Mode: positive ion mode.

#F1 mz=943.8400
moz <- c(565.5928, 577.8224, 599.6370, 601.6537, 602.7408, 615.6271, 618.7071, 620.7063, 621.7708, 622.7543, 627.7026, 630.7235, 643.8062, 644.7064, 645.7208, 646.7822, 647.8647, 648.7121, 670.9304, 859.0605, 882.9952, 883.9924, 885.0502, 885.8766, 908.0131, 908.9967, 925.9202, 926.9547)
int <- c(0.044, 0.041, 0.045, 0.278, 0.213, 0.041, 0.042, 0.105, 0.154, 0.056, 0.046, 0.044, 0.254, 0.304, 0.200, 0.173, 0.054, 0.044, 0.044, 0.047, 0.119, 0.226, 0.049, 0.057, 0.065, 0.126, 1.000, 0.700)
Tentative composition C59H111N2O6+. This ion alone may not settle the call. Eluted at 1706 s.

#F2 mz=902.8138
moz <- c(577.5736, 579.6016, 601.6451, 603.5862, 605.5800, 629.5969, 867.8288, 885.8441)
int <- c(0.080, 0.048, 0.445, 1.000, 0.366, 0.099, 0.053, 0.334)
Tentative composition C57H108NO6+. Eluted at 1708 s.

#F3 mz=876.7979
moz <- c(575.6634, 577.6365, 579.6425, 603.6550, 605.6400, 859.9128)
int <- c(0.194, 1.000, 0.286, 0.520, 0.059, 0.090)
Tentative composition C55H106NO6+. Eluted at 1708 s.

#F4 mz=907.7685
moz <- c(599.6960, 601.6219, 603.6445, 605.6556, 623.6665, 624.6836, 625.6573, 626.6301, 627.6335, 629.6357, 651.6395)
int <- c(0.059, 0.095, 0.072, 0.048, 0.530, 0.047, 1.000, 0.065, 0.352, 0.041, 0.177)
Ion formula C57H104NaO6+; adduct and structure open. This scan alone may not settle the call. Eluted at 1708 s.

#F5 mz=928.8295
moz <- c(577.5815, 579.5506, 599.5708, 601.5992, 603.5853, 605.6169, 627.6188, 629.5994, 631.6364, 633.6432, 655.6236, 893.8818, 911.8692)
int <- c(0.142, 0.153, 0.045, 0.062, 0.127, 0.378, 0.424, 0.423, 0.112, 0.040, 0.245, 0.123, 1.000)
Tentative composition C59H110NO6+. This scan alone may not settle the call. Eluted at 1710 s.

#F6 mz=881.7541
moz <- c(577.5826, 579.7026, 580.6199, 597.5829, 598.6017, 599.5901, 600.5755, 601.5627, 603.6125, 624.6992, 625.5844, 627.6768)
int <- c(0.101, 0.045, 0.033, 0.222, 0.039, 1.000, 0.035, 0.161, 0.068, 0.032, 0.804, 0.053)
Ion formula C55H102NaO6+; adduct and structure open. This scan alone may not settle the call. Eluted at 1711 s.

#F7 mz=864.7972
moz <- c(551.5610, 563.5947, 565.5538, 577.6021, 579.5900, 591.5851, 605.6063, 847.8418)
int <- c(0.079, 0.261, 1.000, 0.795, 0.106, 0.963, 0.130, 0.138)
Tentative composition C54H106NO6+. This scan alone may not settle the call. Eluted at 1713 s.

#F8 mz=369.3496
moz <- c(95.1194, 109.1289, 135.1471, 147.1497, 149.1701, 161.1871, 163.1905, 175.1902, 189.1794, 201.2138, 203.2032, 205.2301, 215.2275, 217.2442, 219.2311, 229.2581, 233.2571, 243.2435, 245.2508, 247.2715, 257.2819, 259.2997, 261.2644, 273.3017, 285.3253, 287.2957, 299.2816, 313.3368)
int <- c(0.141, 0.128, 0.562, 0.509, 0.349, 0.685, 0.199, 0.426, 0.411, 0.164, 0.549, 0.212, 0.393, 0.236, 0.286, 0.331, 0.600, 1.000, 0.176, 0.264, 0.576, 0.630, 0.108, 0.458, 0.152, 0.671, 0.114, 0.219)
Ion formula C27H45+; adduct and structure open. This scan alone may not settle the call. Some main peaks are unassigned, so the spectrum may be mixed. Eluted at 1714 s.

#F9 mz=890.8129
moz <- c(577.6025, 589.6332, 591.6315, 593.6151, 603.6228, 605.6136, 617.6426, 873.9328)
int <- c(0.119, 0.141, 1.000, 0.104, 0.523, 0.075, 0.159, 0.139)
Ion formula C56H108NO6+; adduct and structure open. This scan alone may not settle the call. Confidence 0.98. Eluted at 1715 s.

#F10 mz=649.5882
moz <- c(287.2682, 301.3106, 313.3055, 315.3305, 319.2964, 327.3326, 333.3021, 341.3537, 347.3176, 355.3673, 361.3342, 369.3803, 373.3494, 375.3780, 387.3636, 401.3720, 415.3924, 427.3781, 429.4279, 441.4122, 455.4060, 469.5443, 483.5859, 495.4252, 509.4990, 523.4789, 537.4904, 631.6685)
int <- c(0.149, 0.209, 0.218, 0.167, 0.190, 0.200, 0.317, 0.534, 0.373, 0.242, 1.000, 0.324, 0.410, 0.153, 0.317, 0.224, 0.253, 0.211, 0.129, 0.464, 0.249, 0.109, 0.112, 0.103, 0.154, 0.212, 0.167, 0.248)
Tentative composition C45H77O2+. This scan alone may not settle the call. Some main peaks are unassigned, so the spectrum may be mixed. Eluted at 1719 s.

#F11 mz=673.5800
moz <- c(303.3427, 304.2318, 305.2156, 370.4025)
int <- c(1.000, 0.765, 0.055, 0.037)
Tentative composition C45H76NaO2+. The selected precursor is its M+2 isotope peak. Eluted at 1721 s.

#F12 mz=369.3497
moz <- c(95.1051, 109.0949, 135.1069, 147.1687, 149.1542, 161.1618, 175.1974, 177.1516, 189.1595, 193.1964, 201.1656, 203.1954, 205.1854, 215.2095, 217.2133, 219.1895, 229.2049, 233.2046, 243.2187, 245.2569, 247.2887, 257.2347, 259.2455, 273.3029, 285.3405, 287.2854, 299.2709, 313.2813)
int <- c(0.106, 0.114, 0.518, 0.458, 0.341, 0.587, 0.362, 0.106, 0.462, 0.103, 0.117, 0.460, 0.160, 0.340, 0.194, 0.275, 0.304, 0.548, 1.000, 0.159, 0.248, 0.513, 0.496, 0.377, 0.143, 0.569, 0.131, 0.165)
Ion formula C27H45+; adduct and structure open. This scan alone may not settle the call. Some main peaks are unassigned, so the spectrum may be mixed. Eluted at 1723 s.

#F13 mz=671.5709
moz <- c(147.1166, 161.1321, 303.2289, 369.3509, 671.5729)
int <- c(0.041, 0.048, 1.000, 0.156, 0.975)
assignment <- c("C11H15+", "C12H17+", "C18H32NaO2+", "C27H45+", "C45H76NaO2+ precursor")
Tentatively the lipid CE 18:2 (C45H76O2, [M+Na]+). Confidence 0.58. Eluted at 1723 s.

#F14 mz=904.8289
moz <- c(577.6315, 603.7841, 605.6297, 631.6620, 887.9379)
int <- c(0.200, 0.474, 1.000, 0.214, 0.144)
Tentative composition C57H110NO6+. This scan alone may not settle the call. Eluted at 1725 s.

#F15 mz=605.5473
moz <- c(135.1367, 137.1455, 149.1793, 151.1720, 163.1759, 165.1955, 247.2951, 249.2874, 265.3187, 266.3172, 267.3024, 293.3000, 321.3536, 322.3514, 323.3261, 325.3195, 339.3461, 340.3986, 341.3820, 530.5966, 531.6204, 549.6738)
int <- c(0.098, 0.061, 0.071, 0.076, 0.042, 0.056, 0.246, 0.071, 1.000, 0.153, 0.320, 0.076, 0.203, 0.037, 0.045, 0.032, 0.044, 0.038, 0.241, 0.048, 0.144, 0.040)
Ion formula C39H73O4+; adduct and structure open. This scan alone may not settle the call. Eluted at 1727 s.

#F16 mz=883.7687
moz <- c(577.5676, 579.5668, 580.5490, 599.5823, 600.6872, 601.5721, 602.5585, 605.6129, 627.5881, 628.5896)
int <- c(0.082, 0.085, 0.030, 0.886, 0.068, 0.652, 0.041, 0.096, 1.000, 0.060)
assignment <- c(NA, "C38H75O3+", NA, NA, NA, "C37H77O5+", NA, NA, "C39H79O5+", NA)
Likely formula C55H104O6 ([M+Na]+, ion C55H104NaO6+). Likely class: Glycerolipids. This scan alone may not settle the call. Confidence 0.92. Eluted at 1729 s.

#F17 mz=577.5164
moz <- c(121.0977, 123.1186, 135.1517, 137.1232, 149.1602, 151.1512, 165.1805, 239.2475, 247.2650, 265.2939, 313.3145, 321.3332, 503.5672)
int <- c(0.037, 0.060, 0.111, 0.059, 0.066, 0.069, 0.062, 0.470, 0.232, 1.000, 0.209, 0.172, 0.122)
Ion formula C37H69O4+; adduct and structure open. This scan alone may not settle the call. Eluted at 1730 s.

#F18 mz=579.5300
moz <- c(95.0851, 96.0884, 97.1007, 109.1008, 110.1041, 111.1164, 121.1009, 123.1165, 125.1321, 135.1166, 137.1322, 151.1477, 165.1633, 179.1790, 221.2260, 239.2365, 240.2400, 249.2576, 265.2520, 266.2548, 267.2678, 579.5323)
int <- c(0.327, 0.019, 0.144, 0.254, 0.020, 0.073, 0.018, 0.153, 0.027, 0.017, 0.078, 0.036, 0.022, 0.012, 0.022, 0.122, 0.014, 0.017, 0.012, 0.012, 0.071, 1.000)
assignment <- c("C7H11+", NA, "C7H13+", "C8H13+", NA, "C8H15+", "C9H13+", "C9H15+", "C9H17+", "C10H15+", "C10H17+", "C11H19+", "C12H21+", NA, "C16H29+", "C16H31O+", NA, "C18H33+", NA, NA, "C18H35O+", "C37H71O4+ precursor")
Tentative composition C37H71O4+. Eluted at 1730 s.

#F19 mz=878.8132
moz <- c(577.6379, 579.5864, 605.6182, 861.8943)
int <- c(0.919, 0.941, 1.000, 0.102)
Tentative composition C55H108NO6+. This scan alone may not settle the call. Eluted at 1733 s.

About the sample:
MS platform: LTQ Velos ETD
Study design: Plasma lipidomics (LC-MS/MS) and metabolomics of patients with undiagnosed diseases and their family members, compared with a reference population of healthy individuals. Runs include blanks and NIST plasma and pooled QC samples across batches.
Method: LC-MS/MS lipidomics, positive mode
Run type: pooled QC
Study: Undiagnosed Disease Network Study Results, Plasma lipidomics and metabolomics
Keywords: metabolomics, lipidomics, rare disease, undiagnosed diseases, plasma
